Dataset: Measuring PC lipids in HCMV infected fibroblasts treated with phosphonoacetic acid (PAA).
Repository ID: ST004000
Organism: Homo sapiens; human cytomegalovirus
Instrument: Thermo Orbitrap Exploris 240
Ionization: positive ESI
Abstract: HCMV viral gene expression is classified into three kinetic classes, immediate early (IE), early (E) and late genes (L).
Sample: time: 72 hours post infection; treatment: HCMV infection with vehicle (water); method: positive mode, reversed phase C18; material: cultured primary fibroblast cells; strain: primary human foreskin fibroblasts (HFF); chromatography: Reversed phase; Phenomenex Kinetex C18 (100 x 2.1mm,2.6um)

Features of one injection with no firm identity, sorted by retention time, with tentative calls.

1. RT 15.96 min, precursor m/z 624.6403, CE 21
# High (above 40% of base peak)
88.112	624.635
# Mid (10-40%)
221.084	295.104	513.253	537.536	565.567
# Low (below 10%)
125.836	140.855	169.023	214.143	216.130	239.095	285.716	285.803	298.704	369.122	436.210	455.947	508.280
Neutral losses: C3H9N to 565.567. No confident formula. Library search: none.

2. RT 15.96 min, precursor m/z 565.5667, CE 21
# High (above 40% of base peak)
565.566 [precursor]
# Mid (10-40%)
281.294 [C18H37N2+]	282.279 [C18H36NO+]	299.306 [C18H39N2O+]	309.327 [C20H41N2+]	310.310 [C20H40NO+]	327.337 [C20H43N2O+]
# Low (below 10%)
67.883	138.844	195.883	348.372
[M+H]+ of C36H72N2O2; probably N-[2-(hexadecanoylamino)ethyl]octadecanamide, CCCCCCCCCCCCCCCCCC(=O)NCCNC(=O)CCCCCCCCCCCCCCC or a near isomer. (p = 0.72).
Chance of each structure for C36H72N2O2 [M+H]+: 0.72 N-[2-(hexadecanoylamino)ethyl]octadecanamide, CCCCCCCCCCCCCCCCCC(=O)NCCNC(=O)CCCCCCCCCCCCCCC; 0.28 not listed

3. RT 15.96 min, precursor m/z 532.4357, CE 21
# High (above 40% of base peak)
142.123 [C8H16NO+]
# Mid (10-40%)
87.895	316.031	323.732	409.916
Ion formula probably C33H58NO4+. This scan alone may not settle the call. (p = 0.72) The spectrum may be mixed.

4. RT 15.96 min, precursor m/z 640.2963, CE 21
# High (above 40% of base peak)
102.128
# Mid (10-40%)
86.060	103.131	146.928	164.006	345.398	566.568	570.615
No confident formula. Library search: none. The spectrum may be mixed.

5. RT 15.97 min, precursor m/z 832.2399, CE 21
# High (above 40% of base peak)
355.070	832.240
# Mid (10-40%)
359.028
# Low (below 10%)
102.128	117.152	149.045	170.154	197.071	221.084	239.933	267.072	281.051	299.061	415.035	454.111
No confident formula. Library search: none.

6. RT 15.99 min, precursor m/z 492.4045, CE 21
# High (above 40% of base peak)
102.128 [C6H16N+]
# Low (below 10%)
85.101 [C6H13+]	492.404 [precursor]
Ion formula probably C30H54NO4+. This scan alone may not settle the call. (p = 0.72).
Chance of each structure for C30H53NO4 [M+H]+: 0.30 CCCCCCNC(=O)CCC(C)C1CCC2C3C(O)CC4CC(O)CCC4(C)C3CC(O)C12C; 0.03 CCCCCCNC(=O)CCC(C)C1CCC2C3C(O)C(O)C4CC(O)CCC4(C)C3CCC12C (in silico); 0.67 not listed

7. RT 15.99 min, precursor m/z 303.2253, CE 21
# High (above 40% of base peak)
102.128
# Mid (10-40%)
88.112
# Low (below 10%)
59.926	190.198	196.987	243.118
No confident formula. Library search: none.

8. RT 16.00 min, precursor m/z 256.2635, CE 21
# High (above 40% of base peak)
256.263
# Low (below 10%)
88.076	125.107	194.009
Composition C16H34NO+; not identified further. Possibly formed in the source.

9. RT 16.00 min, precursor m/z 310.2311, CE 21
# High (above 40% of base peak)
207.186 [C13H23N2+]	310.231 [precursor]
# Mid (10-40%)
125.107 [C7H13N2+]
# Low (below 10%)
234.294	263.843	263.863
Ion formula probably C17H32N3S+. This scan alone may not settle the call. (p = 0.83).
Chance of each structure for C17H31N3S [M+H]+: 0.10 N,N'-dicyclohexylthiomorpholine-4-carboximidamide, C1CCC(N=C(NC2CCCCC2)N2CCSCC2)CC1; 0.90 not listed

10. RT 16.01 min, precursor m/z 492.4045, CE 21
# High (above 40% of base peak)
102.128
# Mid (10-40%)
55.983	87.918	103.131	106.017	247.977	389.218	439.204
Ion formula probably C30H54NO4+. This scan alone may not settle the call. Some main peaks are unassigned, so the spectrum may be mixed.

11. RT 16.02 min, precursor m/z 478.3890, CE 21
# High (above 40% of base peak)
88.112 [C5H14N+]
# Low (below 10%)
71.086	87.088	146.074	249.980	450.519	474.807	478.389 [precursor]
Ion formula probably C29H52NO4+. Class: Steroids and steroid derivatives. (p = 0.87)

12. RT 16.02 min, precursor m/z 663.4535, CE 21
# High (above 40% of base peak)
495.265 [C30H40O4P+]	551.328 [C34H48O4P+]	607.391 [C38H56O4P+ (C4H8 lost)]	663.453 [precursor]
# Low (below 10%)
439.202 [C26H32O4P+]	496.269	552.330	608.392
Likely Tris(2,4-di-tert-butylphenyl)phosphate, CC(C)(C)c1ccc(OP(=O)(Oc2ccc(C(C)(C)C)cc2C(C)(C)C)Oc2ccc(C(C)(C)C)cc2C(C)(C)C)c(C(C)(C)C)c1 (C42H63O4P, [M+H]+). Class: Organic phosphoric acids and derivatives. (p = 0.81).
Chance of each structure for C42H63O4P [M+H]+: 0.81 Tris(2,4-di-tert-butylphenyl)phosphate, CC(C)(C)c1ccc(OP(=O)(Oc2ccc(C(C)(C)C)cc2C(C)(C)C)Oc2ccc(C(C)(C)C)cc2C(C)(C)C)c(C(C)(C)C)c1; 0.19 not listed

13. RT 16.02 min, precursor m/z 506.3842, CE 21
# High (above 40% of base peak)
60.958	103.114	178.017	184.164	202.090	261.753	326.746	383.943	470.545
Ion formula probably C30H52NO5+. This scan alone may not settle the call. Some main peaks are unassigned, so the spectrum may be mixed.

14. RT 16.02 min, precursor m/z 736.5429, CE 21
# High (above 40% of base peak)
736.543 [precursor]
# Mid (10-40%)
607.393	663.453 [C47H60NaO+ (C4H11N lost)]
# Low (below 10%)
204.873	252.751	368.302	405.873	487.184	495.266 [C35H36NaO+]	551.328 [C39H44NaO+]
Ion formula probably C51H71NNaO+. This scan alone may not settle the call. (p = 0.84)

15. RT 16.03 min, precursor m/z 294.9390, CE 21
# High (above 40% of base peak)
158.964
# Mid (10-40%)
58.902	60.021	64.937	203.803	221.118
Likely inorganic or metal-containing ion. (p = 0.65)

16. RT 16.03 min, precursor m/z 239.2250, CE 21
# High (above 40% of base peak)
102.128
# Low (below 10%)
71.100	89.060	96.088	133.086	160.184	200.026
No confident formula. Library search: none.

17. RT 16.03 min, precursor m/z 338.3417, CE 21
# High (above 40% of base peak)
338.342 [precursor]
# Low (below 10%)
77.019	97.101 [C7H13+]	111.117 [C8H15+]	256.263 [C16H34NO+ (C6H10 lost)]	303.304 [C22H39+ (H2O + NH3 lost)]	321.316 [C22H41O+ (NH3 lost)]
C22H44NO+; most likely C22H43NO as [M+H]+. No structure assigned. (p = 0.74).
Chance of each structure for C22H43NO [M+H]+: 0.11 N-cyclohexylhexadecanamide, CCCCCCCCCCCCCCCC(=O)NC1CCCCC1; 0.89 not listed

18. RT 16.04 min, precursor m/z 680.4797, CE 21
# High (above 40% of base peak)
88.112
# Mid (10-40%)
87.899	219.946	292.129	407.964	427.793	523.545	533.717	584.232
Composition C42H67NO4P+; not identified further. This ion alone may not settle the call. Some main peaks are unassigned, so the spectrum may be mixed.

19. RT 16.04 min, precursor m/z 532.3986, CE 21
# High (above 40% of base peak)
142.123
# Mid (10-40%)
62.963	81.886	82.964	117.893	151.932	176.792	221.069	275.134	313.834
Ion formula probably C32H54NO5+. This scan alone may not settle the call. Some main peaks are unassigned, so the spectrum may be mixed. The spectrum may be mixed.

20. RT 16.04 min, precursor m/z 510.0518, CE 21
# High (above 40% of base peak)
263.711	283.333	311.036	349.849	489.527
Likely inorganic or metal-containing ion. (p = 0.65)

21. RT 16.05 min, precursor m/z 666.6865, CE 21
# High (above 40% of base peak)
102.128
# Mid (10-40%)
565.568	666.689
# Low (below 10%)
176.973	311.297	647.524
Ranked ion formulas (unconfirmed): C42H88N3O2+ (score 0.16, explains 66%). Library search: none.

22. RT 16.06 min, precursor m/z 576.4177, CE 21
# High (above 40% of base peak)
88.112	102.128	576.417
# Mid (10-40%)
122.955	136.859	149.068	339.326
Ranked ion formulas (unconfirmed): C34H59NO4P+ (score 0.17, explains 79%). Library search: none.
